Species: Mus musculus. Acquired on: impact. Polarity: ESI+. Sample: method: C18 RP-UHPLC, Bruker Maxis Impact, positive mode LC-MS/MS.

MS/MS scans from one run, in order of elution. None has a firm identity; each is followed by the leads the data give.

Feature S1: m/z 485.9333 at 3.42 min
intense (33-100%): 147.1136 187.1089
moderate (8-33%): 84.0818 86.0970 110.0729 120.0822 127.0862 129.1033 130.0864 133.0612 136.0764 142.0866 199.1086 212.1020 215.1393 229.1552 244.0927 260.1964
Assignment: By mass alone: 86.0970 C5H12N+, 84.0818 C5H10N+. No formula scored well. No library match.

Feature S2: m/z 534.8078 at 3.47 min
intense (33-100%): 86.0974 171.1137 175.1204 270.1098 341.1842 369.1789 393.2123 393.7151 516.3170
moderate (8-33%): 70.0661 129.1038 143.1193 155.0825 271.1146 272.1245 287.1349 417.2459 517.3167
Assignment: By mass alone: 86.0974 C5H12N+, 70.0661 C4H8N+. No formula scored well. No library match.

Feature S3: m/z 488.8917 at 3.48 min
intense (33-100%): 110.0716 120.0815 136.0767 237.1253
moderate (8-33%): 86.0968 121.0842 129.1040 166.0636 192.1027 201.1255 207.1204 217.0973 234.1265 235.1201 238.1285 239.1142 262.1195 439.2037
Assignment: By mass alone: 86.0968 C5H12N+. No formula scored well. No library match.
